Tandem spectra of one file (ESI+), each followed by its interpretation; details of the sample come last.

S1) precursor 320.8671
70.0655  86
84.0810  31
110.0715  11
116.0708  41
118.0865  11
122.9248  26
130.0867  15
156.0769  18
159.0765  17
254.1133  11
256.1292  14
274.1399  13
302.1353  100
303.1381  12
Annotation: Reads as inorganic or metal-containing ion. A better scan would help confirm this. Eluted at 0.2 min.

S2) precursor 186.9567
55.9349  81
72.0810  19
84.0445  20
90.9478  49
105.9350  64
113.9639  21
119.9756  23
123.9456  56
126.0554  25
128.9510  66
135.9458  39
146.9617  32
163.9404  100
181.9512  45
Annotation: Reads as inorganic or metal-containing ion. Eluted at 0.1 min.

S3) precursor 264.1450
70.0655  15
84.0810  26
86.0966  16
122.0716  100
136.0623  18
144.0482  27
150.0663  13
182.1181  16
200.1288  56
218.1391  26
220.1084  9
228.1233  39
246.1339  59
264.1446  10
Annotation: Likely formula C11H21NO6 ([M+H]+, ion C11H22NO6+). Class: Carboxylic acids and derivatives. Eluted at 0.4 min.
Peak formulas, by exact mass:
264.1446 = C11H22NO6+ (precursor)
246.1339 = C11H20NO5+ (H2O lost)
228.1233 = C11H18NO4+ (2 H2O lost)
218.1391 = C10H20NO4+ (CH2O2 lost)
200.1288 = C10H18NO3+ (CH2O2 + H2O lost)
182.1181 = C10H16NO2+ (CH6O4 lost)
86.0966 = C5H12N+
84.0810 = C5H10N+
70.0655 = C4H8N+
Structure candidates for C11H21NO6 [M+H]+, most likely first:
CC(C)CC(NCC(=O)C(O)C(O)CO)C(=O)O 0.13
not listed 0.87

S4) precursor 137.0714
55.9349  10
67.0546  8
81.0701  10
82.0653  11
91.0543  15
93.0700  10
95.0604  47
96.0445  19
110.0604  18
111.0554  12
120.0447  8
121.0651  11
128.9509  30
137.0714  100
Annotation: Tentative composition C7H9N2O+. A better scan would help confirm this. Eluted at 0.1 min.
Peak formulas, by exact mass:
137.0714 = C7H9N2O+ (precursor)
120.0447 = C7H6NO+ (NH3 lost)
111.0554 = C5H7N2O+ (C2H2 lost)
110.0604 = C6H8NO+ (HCN lost)
96.0445 = C5H6NO+ (C2H3N lost)
95.0604 = C5H7N2+ (C2H2O lost)
82.0653 = C5H8N+ (C2HNO lost)
81.0701 = C6H9+ (CN2O lost)
67.0546 = C5H7+ (C2H2N2O lost)

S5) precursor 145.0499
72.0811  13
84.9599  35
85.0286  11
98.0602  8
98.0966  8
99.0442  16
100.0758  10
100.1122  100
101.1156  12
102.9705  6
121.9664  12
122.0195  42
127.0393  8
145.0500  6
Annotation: The ion is C6H9O4+. Some main peaks are unassigned, so the spectrum may be mixed. Eluted at 0.1 min.

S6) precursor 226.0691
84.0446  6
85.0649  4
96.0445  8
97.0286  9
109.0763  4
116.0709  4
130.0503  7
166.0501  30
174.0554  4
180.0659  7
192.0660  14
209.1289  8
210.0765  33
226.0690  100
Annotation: Tentative composition C8H13NNaO5+. A better scan would help confirm this. Eluted at 0.3 min.
Peak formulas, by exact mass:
226.0690 = C8H13NNaO5+ (precursor)
166.0501 = C8H8NO3+ (H5NaO2 lost)
130.0503 = C5H8NO3+ (C3H5NaO2 lost)
116.0709 = C5H10NO2+
97.0286 = C5H5O2+
96.0445 = C5H6NO+
85.0649 = C5H9O+
84.0446 = C4H6NO+

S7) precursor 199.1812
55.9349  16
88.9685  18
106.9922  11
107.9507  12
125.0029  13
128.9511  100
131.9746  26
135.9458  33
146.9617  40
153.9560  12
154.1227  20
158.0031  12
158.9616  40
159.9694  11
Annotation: Tentative composition C11H23N2O+. This spectrum alone may not be enough to confirm it. Some main peaks are unassigned, so the spectrum may be mixed. Eluted at 0.2 min.

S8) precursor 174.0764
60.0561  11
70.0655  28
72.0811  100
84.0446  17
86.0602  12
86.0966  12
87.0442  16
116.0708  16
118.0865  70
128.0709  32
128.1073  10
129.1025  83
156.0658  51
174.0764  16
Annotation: Likely formula C7H11NO4 ([M+H]+, ion C7H12NO4+). Eluted at 0.3 min.
Peak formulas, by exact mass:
174.0764 = C7H12NO4+ (precursor)
156.0658 = C7H10NO3+ (H2O lost)
128.0709 = C6H10NO2+ (CH2O2 lost)
118.0865 = C5H12NO2+ (C2O2 lost)
116.0708 = C5H10NO2+ (C2H2O2 lost)
87.0442 = C4H7O2+ (C3H5NO2 lost)
86.0966 = C5H12N+ (C2O4 lost)
86.0602 = C4H8NO+ (C3H4O3 lost)
84.0446 = C4H6NO+ (C3H6O3 lost)
72.0811 = C4H10N+
70.0655 = C4H8N+

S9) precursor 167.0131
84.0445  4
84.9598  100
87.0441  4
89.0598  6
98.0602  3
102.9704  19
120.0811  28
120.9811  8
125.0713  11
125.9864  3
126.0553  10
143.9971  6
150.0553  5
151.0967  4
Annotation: Likely calcium adduct ion: CaC5H7N2O2+. Eluted at 0.1 min.

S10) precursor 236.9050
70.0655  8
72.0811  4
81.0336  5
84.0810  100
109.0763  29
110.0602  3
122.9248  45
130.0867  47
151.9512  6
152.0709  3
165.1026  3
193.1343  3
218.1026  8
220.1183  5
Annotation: No confident formula. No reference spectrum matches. Eluted at 0.2 min.

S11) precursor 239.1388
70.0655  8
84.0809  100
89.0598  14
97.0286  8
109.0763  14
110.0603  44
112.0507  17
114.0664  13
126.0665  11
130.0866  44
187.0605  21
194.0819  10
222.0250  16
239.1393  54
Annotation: Likely formula C12H18N2O3 ([M+H]+, ion C12H19N2O3+). Eluted at 0.3 min.
Peak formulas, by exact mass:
239.1393 = C12H19N2O3+ (precursor)
194.0819 = C10H12NO3+ (C2H7N lost)
130.0866 = C6H12NO2+
110.0603 = C6H8NO+
109.0763 = C6H9N2+
97.0286 = C5H5O2+
84.0809 = C5H10N+
70.0655 = C4H8N+
Structure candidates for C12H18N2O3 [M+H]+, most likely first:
2-amino-6-(2-methyl-4-oxopyridin-1-yl)hexanoic acid, Cc1cc(=O)ccn1CCCCC(N)C(=O)O 0.19
NC(CCCCNc1ccc(O)cc1)C(=O)O (in silico) 0.09
not listed 0.72

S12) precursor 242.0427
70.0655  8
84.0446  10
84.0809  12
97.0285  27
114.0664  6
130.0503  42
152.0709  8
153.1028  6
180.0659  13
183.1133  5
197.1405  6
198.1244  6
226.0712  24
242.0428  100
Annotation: Likely formula C8H13NO5 ([M+K]+, ion C8H13KNO5+). This ion alone may not settle the call. Eluted at 0.3 min.
Peak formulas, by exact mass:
242.0428 = C8H13KNO5+ (precursor)
152.0709 = C8H10NO2+ (H3KO3 lost)
130.0503 = C5H8NO3+
97.0285 = C5H5O2+
84.0809 = C5H10N+
84.0446 = C4H6NO+
70.0655 = C4H8N+

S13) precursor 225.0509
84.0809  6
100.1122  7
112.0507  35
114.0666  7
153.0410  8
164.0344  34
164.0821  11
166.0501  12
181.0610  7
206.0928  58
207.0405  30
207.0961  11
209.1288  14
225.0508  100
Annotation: Tentative composition C9H9N2O5+. Eluted at 0.4 min.

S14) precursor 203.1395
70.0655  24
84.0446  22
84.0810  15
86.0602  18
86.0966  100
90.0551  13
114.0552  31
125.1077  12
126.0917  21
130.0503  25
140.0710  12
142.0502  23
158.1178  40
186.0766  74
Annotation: Likely formula C9H18N2O3 ([M+H]+, ion C9H19N2O3+). Eluted at 0.4 min.
Peak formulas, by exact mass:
158.1178 = C8H16NO2+ (CH3NO lost)
140.0710 = C7H10NO2+ (C2H9NO lost)
130.0503 = C5H8NO3+ (C4H11N lost)
126.0917 = C7H12NO+ (C2H7NO2 lost)
125.1077 = C7H13N2+ (C2H6O3 lost)
114.0552 = C5H8NO2+ (C4H11NO lost)
90.0551 = C3H8NO2+
86.0966 = C5H12N+
86.0602 = C4H8NO+
84.0810 = C5H10N+
84.0446 = C4H6NO+
70.0655 = C4H8N+

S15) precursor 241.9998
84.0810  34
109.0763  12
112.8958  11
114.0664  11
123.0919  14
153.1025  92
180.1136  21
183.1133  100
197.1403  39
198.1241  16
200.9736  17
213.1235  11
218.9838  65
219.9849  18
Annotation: Reads as inorganic or metal-containing ion. A better scan would help confirm this. Eluted at 0.2 min.

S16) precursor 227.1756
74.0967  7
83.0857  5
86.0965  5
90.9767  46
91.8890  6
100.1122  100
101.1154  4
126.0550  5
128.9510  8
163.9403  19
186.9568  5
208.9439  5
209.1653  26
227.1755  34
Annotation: Tentative composition C12H23N2O2+. Eluted at 0.1 min.
Peak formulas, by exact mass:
227.1755 = C12H23N2O2+ (precursor)
209.1653 = C12H21N2O+ (H2O lost)
126.0550 = C6H8NO2+
100.1122 = C6H14N+
86.0965 = C5H12N+
83.0857 = C6H11+
74.0967 = C4H12N+
Structure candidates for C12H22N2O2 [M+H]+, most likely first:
1,8-diazacyclotetradecane-2,7-dione, O=C1CCCCC(=O)NCCCCCCN1 0.24
not listed 0.76

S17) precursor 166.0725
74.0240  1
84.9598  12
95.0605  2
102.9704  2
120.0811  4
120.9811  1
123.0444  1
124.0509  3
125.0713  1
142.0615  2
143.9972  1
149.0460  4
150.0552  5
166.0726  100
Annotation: Likely formula C6H7N5O ([M+H]+, ion C6H8N5O+). Eluted at 0.3 min.

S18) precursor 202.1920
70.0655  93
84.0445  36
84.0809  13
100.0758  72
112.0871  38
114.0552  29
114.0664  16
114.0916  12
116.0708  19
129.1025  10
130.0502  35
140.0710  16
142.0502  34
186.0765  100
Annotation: The ion is C10H24N3O+. A better scan would help confirm this. Eluted at 0.3 min.

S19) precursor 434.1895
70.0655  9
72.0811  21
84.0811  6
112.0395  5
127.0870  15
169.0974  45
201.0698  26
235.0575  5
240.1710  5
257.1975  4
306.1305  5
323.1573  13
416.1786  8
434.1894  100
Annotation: Likely formula C17H31N5O4S2 ([M+H]+, ion C17H32N5O4S2+). Class: Carboxylic acids and derivatives. Eluted at 0.4 min.
Peak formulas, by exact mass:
434.1894 = C17H32N5O4S2+ (precursor)
416.1786 = C17H30N5O3S2+ (H2O lost)
323.1573 = C12H27N4O2S2+
306.1305 = C12H24N3O2S2+
257.1975 = C12H25N4O2+
240.1710 = C12H22N3O2+
169.0974 = C8H13N2O2+
127.0870 = C6H11N2O+
112.0395 = C5H6NO2+
84.0811 = C5H10N+
72.0811 = C4H10N+
70.0655 = C4H8N+

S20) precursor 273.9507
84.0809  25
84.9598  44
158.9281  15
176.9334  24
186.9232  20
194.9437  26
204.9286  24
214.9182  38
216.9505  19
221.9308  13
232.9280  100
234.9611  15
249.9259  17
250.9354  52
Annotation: Reads as inorganic or metal-containing ion. Eluted at 0.2 min.

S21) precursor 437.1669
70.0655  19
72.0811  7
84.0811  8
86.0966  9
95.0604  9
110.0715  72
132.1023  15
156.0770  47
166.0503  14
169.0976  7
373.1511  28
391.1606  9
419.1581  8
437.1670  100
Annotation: Tentative composition C19H25N4O8+. Eluted at 0.4 min.
Peak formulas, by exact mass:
437.1670 = C19H25N4O8+ (precursor)
419.1581 = C19H23N4O7+ (H2O lost)
391.1606 = C18H23N4O6+ (CH2O2 lost)
373.1511 = C18H21N4O5+ (CH2O2 + H2O lost)
169.0976 = C8H13N2O2+
166.0503 = C8H8NO3+
156.0770 = C6H10N3O2+
132.1023 = C6H14NO2+
110.0715 = C5H8N3+
95.0604 = C5H7N2+
86.0966 = C5H12N+
84.0811 = C5H10N+
72.0811 = C4H10N+
70.0655 = C4H8N+

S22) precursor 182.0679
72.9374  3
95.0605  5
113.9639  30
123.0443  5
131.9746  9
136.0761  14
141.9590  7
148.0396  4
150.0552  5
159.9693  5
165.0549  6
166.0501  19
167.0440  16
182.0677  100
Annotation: Tentative composition C6H8N5O2+. A better scan would help confirm this. Eluted at 0.4 min.

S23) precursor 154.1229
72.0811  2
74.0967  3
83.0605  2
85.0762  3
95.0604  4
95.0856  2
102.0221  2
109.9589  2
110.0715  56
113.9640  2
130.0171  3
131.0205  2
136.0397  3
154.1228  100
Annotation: Tentative composition C9H16NO+. A better scan would help confirm this. Eluted at 0.2 min.

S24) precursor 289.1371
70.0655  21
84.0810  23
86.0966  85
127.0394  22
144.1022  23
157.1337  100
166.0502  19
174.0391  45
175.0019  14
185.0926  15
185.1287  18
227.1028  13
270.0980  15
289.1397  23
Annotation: Low-mass fragments fit 157.1337 C8H17N2O+, 144.1022 C7H14NO2+, 86.0966 C5H12N+, 84.0810 C5H10N+, 70.0655 C4H8N+. Commonly read as 86.0966 (leucine or isoleucine immonium), 84.0810 (lysine or pipecolate immonium), 70.0655 (proline immonium), though other structures fit. No confident formula. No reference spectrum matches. Eluted at 0.4 min.

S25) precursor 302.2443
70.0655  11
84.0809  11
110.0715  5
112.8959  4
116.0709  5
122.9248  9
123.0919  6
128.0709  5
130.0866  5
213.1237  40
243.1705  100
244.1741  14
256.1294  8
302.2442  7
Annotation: Mass differences fit C3H9N to 243.1705. Low-mass fragments fit 130.0866 C6H12NO2+, 128.0709 C6H10NO2+, 84.0809 C5H10N+, 70.0655 C4H8N+. Formula candidates: C15H32N3O3+, score 0.11. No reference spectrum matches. Eluted at 0.2 min.

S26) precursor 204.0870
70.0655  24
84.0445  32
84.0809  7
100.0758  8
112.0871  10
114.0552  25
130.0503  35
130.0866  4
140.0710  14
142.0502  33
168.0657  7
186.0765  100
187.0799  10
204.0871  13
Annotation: Likely formula C8H13NO5 ([M+H]+, ion C8H14NO5+). Class: Carboxylic acids and derivatives. Eluted at 0.3 min.
Peak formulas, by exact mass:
204.0871 = C8H14NO5+ (precursor)
186.0765 = C8H12NO4+ (H2O lost)
168.0657 = C8H10NO3+ (2 H2O lost)
142.0502 = C6H8NO3+ (C2H6O2 lost)
140.0710 = C7H10NO2+ (CH2O2 + H2O lost)
130.0866 = C6H12NO2+ (C2H2O3 lost)
130.0503 = C5H8NO3+ (C3H6O2 lost)
114.0552 = C5H8NO2+ (C3H6O3 lost)
100.0758 = C5H10NO+
84.0809 = C5H10N+
84.0445 = C4H6NO+
70.0655 = C4H8N+

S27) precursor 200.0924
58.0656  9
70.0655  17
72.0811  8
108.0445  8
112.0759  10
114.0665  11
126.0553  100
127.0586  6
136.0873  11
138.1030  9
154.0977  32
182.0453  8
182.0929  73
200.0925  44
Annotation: Low-mass fragments fit 154.0977 C7H12N3O+, 136.0873 C7H10N3+, 126.0553 C6H8NO2+, 112.0759 C6H10NO+, 108.0445 C6H6NO+, 72.0811 C4H10N+, 70.0655 C4H8N+, 58.0656 C3H8N+. Commonly read as 70.0655 (proline immonium), though other structures fit. No confident formula. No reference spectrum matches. Eluted at 0.3 min.

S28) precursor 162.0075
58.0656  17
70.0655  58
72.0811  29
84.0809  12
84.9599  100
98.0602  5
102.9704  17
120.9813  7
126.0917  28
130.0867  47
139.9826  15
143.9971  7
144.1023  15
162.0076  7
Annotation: Likely magnesium adduct ion: MgC3H8NO3S+. A better scan would help confirm this. Eluted at 0.2 min.

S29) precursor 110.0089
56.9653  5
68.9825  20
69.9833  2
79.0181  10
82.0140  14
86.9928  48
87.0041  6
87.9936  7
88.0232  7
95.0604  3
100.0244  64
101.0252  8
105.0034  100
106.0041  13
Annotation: Likely magnesium adduct ion: MgC3H4NO2+. Eluted at 0.2 min.

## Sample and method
Source: Homo sapiens
MS platform: Q Exactive
Preparation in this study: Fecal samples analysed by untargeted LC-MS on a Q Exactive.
Clinical group: inflammatory bowel disease
Material: feces
Project: IBD Stool Samples Metabolomics
